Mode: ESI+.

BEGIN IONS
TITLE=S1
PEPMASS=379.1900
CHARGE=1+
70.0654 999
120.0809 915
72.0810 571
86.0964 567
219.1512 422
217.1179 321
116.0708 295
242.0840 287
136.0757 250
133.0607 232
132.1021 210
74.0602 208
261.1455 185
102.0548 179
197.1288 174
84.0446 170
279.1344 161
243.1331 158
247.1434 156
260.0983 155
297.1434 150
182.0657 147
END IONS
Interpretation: By mass alone: 120.0809 C8H10N+, 116.0708 C5H10NO2+, 102.0548 C4H8NO2+, 86.0964 C5H12N+, 84.0446 C4H6NO+, 74.0602 C3H8NO+, 72.0810 C4H10N+, 70.0654 C4H8N+. Possible markers: 120.0809 (phenylalanine immonium), 86.0964 (leucine or isoleucine immonium), 84.0446 (glutamate or glutamine fragment). Tentative formulas, best first: C16H31N2O6S+ 0.13. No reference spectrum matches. Retention time: 54 s.

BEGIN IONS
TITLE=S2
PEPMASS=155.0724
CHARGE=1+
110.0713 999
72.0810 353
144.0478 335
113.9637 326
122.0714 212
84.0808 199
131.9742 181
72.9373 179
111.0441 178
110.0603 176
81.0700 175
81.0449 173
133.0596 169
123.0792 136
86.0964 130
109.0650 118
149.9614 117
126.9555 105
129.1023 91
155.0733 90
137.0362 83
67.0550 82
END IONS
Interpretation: By mass alone: 67.0550 C5H7+. No formula scored well. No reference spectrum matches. Retention time: 54 s.

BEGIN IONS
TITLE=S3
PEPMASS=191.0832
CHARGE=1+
144.0655 999
110.0713 993
71.0493 929 C4H7O+
104.0528 898 C4H10NS+ (C3H5NO2 lost)
156.0768 862
99.0439 772 C5H7O2+ (C2H8N2S lost)
144.0480 762 C6H10NOS+ (CH5NO lost)
86.0964 696 C5H12N+
98.0600 616 C5H8NO+ (C2H7NOS lost)
84.0445 611 C4H6NO+
122.0714 547
84.0808 532 C5H10N+
150.0582 504 C5H12NO2S+ (C2H3N lost)
137.0597 480
146.0614 354
167.9769 350
56.0499 343 C3H6N+
70.0654 329 C4H8N+
148.0669 329
133.0318 328 C5H9O2S+ (C2H6N2 lost)
81.0447 249 C4H5N2+
120.0808 241
END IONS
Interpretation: Ion formula probably C7H15N2O2S+. The call may need more than this one scan. Retention time: 62 s.

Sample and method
Sample origin: Mus musculus
Instrument: Q Exactive
This injection: time: age 12 weeks; medium: high-fat diet; treatment: air (control); material: feces; genotype: Ldlr knockout; method: RPLC positive mode Q Exactive; health: healthy
Project: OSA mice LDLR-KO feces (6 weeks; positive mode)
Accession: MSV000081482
